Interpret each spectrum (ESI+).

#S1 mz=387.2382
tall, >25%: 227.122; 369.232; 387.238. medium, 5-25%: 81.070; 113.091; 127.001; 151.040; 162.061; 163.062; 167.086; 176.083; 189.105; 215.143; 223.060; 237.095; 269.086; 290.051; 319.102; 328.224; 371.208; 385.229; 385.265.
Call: Ion formula C20H35O7+; adduct and structure open. This ion alone may not settle the call. Some main peaks are unassigned, so the spectrum may be mixed. RT = 4.1 min

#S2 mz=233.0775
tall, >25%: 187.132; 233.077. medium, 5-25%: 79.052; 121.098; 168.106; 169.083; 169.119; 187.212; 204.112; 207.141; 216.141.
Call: Best ion formula, uncertain: C11H14NaO4+. A better scan would help confirm this. RT = 3.9 min

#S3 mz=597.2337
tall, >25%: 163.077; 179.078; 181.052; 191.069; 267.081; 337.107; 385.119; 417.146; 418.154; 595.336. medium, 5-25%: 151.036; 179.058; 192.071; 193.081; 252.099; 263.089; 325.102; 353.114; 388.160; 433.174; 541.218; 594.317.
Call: Best ion formula, uncertain: C32H37O11+. A better scan would help confirm this. RT = 3.8 min

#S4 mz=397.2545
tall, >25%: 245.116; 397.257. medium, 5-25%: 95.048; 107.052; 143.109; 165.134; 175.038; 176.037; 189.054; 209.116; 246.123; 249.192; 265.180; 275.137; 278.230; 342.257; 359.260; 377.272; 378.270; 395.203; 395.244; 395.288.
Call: Best ion formula, uncertain: C20H38NaO6+. This ion alone may not settle the call. RT = 4.2 min

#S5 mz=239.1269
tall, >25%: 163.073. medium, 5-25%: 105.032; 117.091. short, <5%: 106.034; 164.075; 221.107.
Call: Ion formula C13H19O4+; adduct and structure open. A better scan would help confirm this. Some main peaks are unassigned, so the spectrum may be mixed. RT = 4.1 min

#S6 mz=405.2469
tall, >25%: 189.112 [C9H17O4+]; 217.143 [C11H21O4+]; 227.126 [C12H19O4+]; 245.138 [C12H21O5+]; 387.233; 388.235. medium, 5-25%: 97.102 [C7H13+]; 107.084; 125.094; 165.069 [C13H9+]; 171.100 [C9H15O3+]; 218.142; 219.139 [C14H19O2+]; 246.137; 313.198 [C17H29O5+]; 369.223; 370.229; 389.242; 403.223. short, <5%: 115.076 [C6H11O2+]; 289.136; 367.239.
Call: Ion formula C20H37O8+; adduct and structure open. Likely class: Fatty Acyls. RT = 4.1 min

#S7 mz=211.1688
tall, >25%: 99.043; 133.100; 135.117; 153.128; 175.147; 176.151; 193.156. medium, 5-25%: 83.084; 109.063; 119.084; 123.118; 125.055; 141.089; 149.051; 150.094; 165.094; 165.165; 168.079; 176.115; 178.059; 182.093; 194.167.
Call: Ion C13H23O2+, likely [M+H]+ of C13H22O2; structure open. RT = 3.9 min

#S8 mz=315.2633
tall, >25%: 212.200 [C13H26NO+]. medium, 5-25%: 213.203; 315.264 [precursor]. short, <5%: 149.058.
Call: Tentatively 2-[3-(decanoylamino)propyl-dimethylazaniumyl]acetate, CCCCCCCCCC(=O)NCCC[N+](C)(C)CC(=O)[O-] (C17H34N2O3, [M+H]+). RT = 4.0 min.
Ranked candidates for C17H34N2O3 [M+H]+: 2-[3-(decanoylamino)propyl-dimethylazaniumyl]acetate, CCCCCCCCCC(=O)NCCC[N+](C)(C)CC(=O)[O-] (54%); not listed (46%)

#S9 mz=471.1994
tall, >25%: 309.147 [C20H21O3+]. medium, 5-25%: 162.066; 185.098; 310.151. short, <5%: 135.078; 137.063; 147.049; 161.065; 175.070; 181.095; 201.093; 207.080; 216.110; 235.073; 253.088; 261.111; 277.121; 299.123; 311.157; 407.165; 468.271.
Call: Ion C26H31O8+, likely [M+H]+ of C26H30O8; structure open. A better scan would help confirm this. RT = 3.9 min

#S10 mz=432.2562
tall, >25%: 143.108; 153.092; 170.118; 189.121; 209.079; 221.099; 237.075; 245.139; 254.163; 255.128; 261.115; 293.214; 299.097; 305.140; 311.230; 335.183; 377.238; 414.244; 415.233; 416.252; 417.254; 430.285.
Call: Neutral losses: H2O to 414.244. Low-mass fragments fit 143.108 C8H15O2+. RT = 3.9 min

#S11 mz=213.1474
tall, >25%: 149.130; 159.116 [C12H15+]; 195.137 [C12H19O2+]; 213.144. medium, 5-25%: 95.083; 96.093; 97.102 [C7H13+]; 107.083; 117.070 [C9H9+]; 118.070; 121.095; 121.107; 127.072; 133.103; 135.113; 136.121; 150.131; 162.006; 165.126; 168.134; 177.124; 196.136.
Call: Ion C12H21O3+, likely [M+H]+ of C12H20O3; structure open. A better scan would help confirm this. RT = 4.2 min

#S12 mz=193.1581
tall, >25%: 119.086 [C9H11+]; 135.118 [C10H15+]; 175.148 [C13H19+]; 193.160 [precursor]. medium, 5-25%: 133.101 [C10H13+]; 135.099; 161.062; 164.071; 171.065; 176.145.
Call: Ion C13H21O+, likely [M+H]+ of C13H20O; structure open. RT = 3.9 min.
Ranked candidates for C13H20O [M+H]+: 1-(3-methyl-6-prop-1-en-2-ylcyclohex-2-en-1-yl)propan-2-one, C=C(C)C1CCC(C)=CC1CC(C)=O (8%); Ionone, CC(=O)C=CC1C(C)=CCCC1(C)C (4%); not listed (88%)

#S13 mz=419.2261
tall, >25%: 181.046; 189.111 [C9H17O4+]; 213.113 [C11H17O4+]; 227.129 [C12H19O4+]; 231.121 [C11H19O5+]; 245.141; 383.209; 401.219 [C20H33O8+]; 402.220. medium, 5-25%: 93.068 [C7H9+]; 111.076; 157.090; 167.069; 191.067; 195.071; 228.131; 246.141; 261.107; 263.101; 402.278; 417.158; 417.187.
Call: Best ion formula, uncertain: C20H35O9+. RT = 4.1 min

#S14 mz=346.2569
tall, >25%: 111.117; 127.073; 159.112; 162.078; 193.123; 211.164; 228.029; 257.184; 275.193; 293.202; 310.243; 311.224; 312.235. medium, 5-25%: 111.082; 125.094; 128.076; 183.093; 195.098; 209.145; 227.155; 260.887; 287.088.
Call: Best ion formula, uncertain: C18H36NO5+. A better scan would help confirm this. Some main peaks are unassigned, so the spectrum may be mixed. RT = 3.8 min

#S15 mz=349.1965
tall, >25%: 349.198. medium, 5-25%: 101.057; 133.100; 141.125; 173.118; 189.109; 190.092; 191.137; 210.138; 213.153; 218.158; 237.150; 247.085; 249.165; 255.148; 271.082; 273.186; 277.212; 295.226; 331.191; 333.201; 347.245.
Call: Best ion formula, uncertain: C18H30NaO5+. A better scan would help confirm this. RT = 4.1 min

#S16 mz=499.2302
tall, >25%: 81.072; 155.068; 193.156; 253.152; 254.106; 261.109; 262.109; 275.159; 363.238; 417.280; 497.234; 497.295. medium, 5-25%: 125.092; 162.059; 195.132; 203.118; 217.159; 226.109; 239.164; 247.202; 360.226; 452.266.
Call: Best ion formula, uncertain: C26H36NaO8+. A better scan would help confirm this. Some main peaks are unassigned, so the spectrum may be mixed. RT = 4.2 min

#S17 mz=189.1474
tall, >25%: 97.103; 125.095 [C8H13O+]; 143.107 [C8H15O2+]; 171.136; 189.148 [precursor]. medium, 5-25%: 107.080; 125.866; 126.096.
Call: Ion C10H21O3+, likely [M+H]+ of C10H20O3; structure open. A better scan would help confirm this. RT = 4.0 min.
Ranked candidates for C10H20O3 [M+H]+: ethyl 8-hydroxyoctanoate, CCOC(=O)CCCCCCCO (8%); r-ethyl-3-hydroxyoctanoate, CCCCCC(O)CC(=O)OCC (8%); ethyl 6-hydroxyoctanoate, CCOC(=O)CCCCC(O)CC (5%); ethyl 7-hydroxyoctanoate, CCOC(=O)CCCCCC(C)O (in silico) (3%); not listed (76%)

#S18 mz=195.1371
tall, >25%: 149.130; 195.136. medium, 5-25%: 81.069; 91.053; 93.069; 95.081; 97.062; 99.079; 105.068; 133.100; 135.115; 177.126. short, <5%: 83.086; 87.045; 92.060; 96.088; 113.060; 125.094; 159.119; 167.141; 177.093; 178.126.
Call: Neutral losses: H2O to 177.126, CO to 167.141, C2H4O2 to 135.115. Low-mass fragments fit 87.045 C4H7O2+, 83.086 C6H11+. RT = 4.2 min

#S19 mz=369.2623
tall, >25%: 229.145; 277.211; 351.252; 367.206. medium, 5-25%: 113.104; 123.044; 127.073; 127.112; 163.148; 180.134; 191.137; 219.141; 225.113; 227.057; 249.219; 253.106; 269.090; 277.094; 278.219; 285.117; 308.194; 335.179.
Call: Best ion formula, uncertain: C21H37O5+. Some main peaks are unassigned, so the spectrum may be mixed. RT = 4.0 min

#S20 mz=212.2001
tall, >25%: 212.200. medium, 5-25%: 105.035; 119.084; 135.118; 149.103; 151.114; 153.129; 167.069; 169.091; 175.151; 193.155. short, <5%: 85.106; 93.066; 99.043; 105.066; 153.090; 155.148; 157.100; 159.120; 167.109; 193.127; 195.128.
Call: Best ion formula, uncertain: C13H26NO+. A better scan would help confirm this. RT = 4.0 min

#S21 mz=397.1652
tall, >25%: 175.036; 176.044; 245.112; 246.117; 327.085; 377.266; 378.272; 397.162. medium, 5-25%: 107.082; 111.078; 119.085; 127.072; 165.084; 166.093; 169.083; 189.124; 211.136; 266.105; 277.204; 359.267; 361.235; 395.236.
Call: Best ion formula, uncertain: C23H25O6+. A better scan would help confirm this. Some main peaks are unassigned, so the spectrum may be mixed. RT = 4.3 min

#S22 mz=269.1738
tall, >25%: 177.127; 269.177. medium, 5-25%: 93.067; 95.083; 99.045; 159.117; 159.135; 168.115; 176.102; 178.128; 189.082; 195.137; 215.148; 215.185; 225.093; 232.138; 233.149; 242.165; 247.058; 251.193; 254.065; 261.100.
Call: Ion C15H25O4+, likely [M+H]+ of C15H24O4; structure open. RT = 4.0 min

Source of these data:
Species: Homo sapiens
Mass spectrometer: maXis
Preparation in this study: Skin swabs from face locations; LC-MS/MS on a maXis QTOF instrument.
Sample metadata: treatment: Colgate facial cleanser; time: day 1, 0 hours after first use; material: facial skin swab
Project: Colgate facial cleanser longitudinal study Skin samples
Keywords: Facial cleanser, skin, temporal
Repository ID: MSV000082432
